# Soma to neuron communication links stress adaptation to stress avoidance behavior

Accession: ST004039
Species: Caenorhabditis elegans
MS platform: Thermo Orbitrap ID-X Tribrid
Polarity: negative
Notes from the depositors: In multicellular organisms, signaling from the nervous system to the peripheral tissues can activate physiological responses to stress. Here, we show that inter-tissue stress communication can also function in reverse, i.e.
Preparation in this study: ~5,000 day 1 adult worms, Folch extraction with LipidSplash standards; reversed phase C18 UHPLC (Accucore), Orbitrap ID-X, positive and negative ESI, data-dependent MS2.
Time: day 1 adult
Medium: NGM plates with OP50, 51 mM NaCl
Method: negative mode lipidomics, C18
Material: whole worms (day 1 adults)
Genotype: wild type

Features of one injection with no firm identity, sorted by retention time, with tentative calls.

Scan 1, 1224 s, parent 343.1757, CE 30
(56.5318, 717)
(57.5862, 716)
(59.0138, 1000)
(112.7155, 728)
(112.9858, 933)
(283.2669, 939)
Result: Best ion formula, uncertain: C17H27O7-. Some main peaks are unassigned, so the spectrum may be mixed. The spectrum may be mixed.

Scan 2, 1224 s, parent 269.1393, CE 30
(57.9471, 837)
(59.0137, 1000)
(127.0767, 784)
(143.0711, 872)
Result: Best ion formula, uncertain: C14H21O5-. A better scan would help confirm this. Estimated probability 0.75. The spectrum may be mixed.
Assigned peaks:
m/z 143.0711 C7H11O3- (C7H10O2 lost)
m/z 127.0767 C7H11O2- (C7H10O3 lost)
m/z 59.0137 C2H3O2-

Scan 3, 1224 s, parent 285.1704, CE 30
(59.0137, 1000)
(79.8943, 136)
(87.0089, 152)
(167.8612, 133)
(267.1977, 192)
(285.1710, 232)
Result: Best ion formula, uncertain: C15H25O5-. Estimated probability 0.87. The spectrum may be mixed.
Assigned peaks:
m/z 285.1710 C15H25O5- (precursor)
m/z 87.0089 C3H3O3- (C12H22O2 lost)
m/z 59.0137 C2H3O2-

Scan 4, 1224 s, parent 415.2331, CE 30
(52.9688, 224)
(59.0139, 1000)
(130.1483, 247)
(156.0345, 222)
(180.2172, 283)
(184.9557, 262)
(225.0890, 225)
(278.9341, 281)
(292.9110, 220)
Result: Best ion formula, uncertain: C21H35O8-. A better scan would help confirm this. Some main peaks are unassigned, so the spectrum may be mixed. The spectrum may be mixed.

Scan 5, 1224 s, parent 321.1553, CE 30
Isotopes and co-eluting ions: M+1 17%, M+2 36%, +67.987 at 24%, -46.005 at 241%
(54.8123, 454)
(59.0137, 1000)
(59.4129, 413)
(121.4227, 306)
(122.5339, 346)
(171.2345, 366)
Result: Best ion formula, uncertain: C14H25O8-. A better scan would help confirm this. Some main peaks are unassigned, so the spectrum may be mixed.

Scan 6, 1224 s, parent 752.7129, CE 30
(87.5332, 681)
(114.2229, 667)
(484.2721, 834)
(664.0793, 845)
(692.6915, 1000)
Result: Probably Cer 46:0;O2, C46H93NO3, as [M+HCOO]-. Some main peaks are unassigned, so the spectrum may be mixed.

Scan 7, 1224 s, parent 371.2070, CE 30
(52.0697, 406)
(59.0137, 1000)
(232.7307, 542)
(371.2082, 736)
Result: Best ion formula, uncertain: C19H31O7-. Estimated probability 0.89. The spectrum may be mixed.
Assigned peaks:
m/z 371.2082 C19H31O7- (precursor)
m/z 59.0137 C2H3O2-

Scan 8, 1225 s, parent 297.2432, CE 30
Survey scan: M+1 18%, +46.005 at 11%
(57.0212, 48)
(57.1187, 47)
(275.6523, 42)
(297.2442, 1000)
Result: Best ion formula, uncertain: C18H33O3-. A better scan would help confirm this.

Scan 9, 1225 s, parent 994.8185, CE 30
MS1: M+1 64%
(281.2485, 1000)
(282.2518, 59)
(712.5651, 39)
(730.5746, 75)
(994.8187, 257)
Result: Ion C59H113NO8P-, likely [M-H]- of C59H114NO8P; structure open. Likely class: Glycerophospholipids. Estimated probability 0.98.
Candidates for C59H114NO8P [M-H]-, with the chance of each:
CCCCCCCCC=CCCCCCCCC(=O)OC(COC=CCCCCCCCCCCCCCCCC)COP(=O)(O)OCCNC(=O)CCCCCCCCCCCCCCCCC (27%)
other (73%)
Assigned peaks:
m/z 994.8187 C59H113NO8P- (precursor)
m/z 730.5746 C41H81NO7P-
m/z 281.2485 C18H33O2-

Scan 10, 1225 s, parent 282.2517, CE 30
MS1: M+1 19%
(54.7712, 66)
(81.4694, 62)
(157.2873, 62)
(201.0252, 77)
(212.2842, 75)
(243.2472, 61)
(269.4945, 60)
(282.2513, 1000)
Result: Best ion formula, uncertain: C18H33O2-. The selected precursor is its M+1 isotope peak.

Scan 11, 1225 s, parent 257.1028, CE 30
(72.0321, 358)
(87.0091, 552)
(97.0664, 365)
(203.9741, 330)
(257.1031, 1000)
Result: Best ion formula, uncertain: C12H17O6-. Estimated probability 0.86. The spectrum may be mixed.
Assigned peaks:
m/z 257.1031 C12H17O6- (precursor)
m/z 97.0664 C6H9O- (C6H8O5 lost)
m/z 87.0091 C3H3O3- (C9H14O3 lost)

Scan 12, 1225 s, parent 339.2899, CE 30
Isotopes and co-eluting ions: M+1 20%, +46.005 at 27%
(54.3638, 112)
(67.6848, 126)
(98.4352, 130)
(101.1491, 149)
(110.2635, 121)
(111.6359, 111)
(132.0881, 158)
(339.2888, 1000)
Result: Best ion formula, uncertain: C21H39O3-. A better scan would help confirm this.

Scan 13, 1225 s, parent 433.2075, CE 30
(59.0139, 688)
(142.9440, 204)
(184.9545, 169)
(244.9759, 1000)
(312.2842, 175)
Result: Best ion formula, uncertain: C20H33O10-. This ion alone may not settle the call. Some main peaks are unassigned, so the spectrum may be mixed. The spectrum may be mixed.

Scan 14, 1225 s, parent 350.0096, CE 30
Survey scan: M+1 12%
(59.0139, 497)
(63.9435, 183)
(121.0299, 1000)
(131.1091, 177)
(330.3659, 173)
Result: Tentative formulas, best first: C16H7F3NO3S- (57% of fragment height).

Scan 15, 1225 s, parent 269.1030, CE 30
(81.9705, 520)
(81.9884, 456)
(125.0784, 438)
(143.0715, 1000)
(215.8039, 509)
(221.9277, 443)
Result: Best ion formula, uncertain: C13H17O6-. A better scan would help confirm this. The spectrum may be mixed.

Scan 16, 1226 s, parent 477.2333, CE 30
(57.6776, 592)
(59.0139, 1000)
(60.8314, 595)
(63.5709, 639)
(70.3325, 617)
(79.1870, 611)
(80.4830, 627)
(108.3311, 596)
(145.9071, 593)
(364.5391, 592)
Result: Best ion formula, uncertain: C22H37O11-. A better scan would help confirm this. Some main peaks are unassigned, so the spectrum may be mixed. The spectrum may be mixed.

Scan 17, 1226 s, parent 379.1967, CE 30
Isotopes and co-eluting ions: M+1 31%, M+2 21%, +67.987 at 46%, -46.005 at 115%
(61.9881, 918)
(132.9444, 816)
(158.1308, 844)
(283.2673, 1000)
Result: Best ion formula, uncertain: C17H31O9-. This ion alone may not settle the call. Some main peaks are unassigned, so the spectrum may be mixed.

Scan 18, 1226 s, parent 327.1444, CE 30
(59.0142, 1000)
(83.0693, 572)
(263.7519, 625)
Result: Best ion formula, uncertain: C16H23O7-. The spectrum may be mixed.

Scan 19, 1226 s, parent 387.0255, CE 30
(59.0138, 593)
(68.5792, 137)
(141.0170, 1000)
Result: Reads as salt cluster ion (C10H15O10Na4-). Estimated probability 0.95. The spectrum may be mixed.

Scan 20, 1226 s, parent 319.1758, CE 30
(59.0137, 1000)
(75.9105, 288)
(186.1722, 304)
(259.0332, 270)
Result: Best ion formula, uncertain: C15H27O7-. Estimated probability 0.90. The spectrum may be mixed.
Assigned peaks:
m/z 59.0137 C2H3O2-

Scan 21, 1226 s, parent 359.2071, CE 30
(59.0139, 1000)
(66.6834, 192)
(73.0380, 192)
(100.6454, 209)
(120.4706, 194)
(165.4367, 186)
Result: Best ion formula, uncertain: C18H31O7-. A better scan would help confirm this. Estimated probability 0.86. The spectrum may be mixed.
Assigned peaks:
m/z 59.0139 C2H3O2-

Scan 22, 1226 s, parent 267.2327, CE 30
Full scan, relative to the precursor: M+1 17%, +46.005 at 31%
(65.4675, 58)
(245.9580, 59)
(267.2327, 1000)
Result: The ion is C17H31O2-. May be an in-source fragment.

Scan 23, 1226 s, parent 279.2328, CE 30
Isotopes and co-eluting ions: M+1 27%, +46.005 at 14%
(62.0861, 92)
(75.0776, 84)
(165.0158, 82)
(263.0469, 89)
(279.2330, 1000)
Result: Best ion formula, uncertain: C18H31O2-. A better scan would help confirm this.

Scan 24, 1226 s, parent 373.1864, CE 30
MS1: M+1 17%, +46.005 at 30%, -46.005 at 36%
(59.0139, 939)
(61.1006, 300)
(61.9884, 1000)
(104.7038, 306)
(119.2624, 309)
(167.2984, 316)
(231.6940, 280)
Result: Best ion formula, uncertain: C18H29O8-. A better scan would help confirm this. Some main peaks are unassigned, so the spectrum may be mixed.

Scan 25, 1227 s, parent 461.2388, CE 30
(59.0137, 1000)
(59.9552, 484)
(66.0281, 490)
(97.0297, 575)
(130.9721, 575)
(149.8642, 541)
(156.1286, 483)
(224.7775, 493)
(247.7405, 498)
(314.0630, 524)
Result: The ion is C22H37O10-. A better scan would help confirm this. Some main peaks are unassigned, so the spectrum may be mixed. The spectrum may be mixed.

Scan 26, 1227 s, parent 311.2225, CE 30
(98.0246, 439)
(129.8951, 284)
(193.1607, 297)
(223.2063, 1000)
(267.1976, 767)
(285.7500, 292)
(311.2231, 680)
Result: Best ion formula, uncertain: C18H31O4-. A better scan would help confirm this. The spectrum may be mixed.

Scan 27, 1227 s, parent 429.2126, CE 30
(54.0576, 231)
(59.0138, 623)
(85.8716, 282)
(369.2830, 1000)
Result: Best ion formula, uncertain: C21H33O9-. This ion alone may not settle the call. Some main peaks are unassigned, so the spectrum may be mixed. The spectrum may be mixed.

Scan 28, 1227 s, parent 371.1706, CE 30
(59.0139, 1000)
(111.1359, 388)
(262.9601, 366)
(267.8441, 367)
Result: Best ion formula, uncertain: C18H27O8-. Some main peaks are unassigned, so the spectrum may be mixed. The spectrum may be mixed.

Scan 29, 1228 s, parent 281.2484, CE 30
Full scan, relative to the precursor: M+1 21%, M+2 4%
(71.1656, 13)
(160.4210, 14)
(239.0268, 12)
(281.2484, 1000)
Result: Best ion formula, uncertain: C18H33O2-. A better scan would help confirm this.

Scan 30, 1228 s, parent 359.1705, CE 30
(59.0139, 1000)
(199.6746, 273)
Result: The ion is C17H27O8-. A better scan would help confirm this. Estimated probability 0.96. The spectrum may be mixed.
Assigned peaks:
m/z 59.0139 C2H3O2-

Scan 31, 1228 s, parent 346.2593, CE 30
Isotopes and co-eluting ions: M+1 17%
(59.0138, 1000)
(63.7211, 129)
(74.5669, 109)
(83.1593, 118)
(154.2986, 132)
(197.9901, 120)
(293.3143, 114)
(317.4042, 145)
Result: The ion is C18H36NO5-. Estimated probability 0.97.
Assigned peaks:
m/z 59.0138 C2H3O2-

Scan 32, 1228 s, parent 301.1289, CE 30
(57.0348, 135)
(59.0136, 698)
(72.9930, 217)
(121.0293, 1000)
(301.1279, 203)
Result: The ion is C14H21O7-. A better scan would help confirm this. Estimated probability 0.94. The spectrum may be mixed.
Assigned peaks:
m/z 301.1279 C14H21O7- (precursor)
m/z 121.0293 C7H5O2- (C7H16O5 lost)
m/z 72.9930 C2HO3-
m/z 59.0136 C2H3O2-
m/z 57.0348 C3H5O-

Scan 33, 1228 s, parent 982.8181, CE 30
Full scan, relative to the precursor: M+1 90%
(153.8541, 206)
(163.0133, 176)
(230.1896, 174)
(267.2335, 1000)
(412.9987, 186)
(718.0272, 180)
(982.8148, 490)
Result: Best ion formula, uncertain: C58H113NO8P-. A better scan would help confirm this. Estimated probability 0.83.
Assigned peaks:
m/z 982.8148 C58H113NO8P- (precursor)
m/z 267.2335 C17H31O2-

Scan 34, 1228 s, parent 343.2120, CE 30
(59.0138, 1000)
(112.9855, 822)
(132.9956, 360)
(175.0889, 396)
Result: Best ion formula, uncertain: C18H31O6-. Some main peaks are unassigned, so the spectrum may be mixed. The spectrum may be mixed.
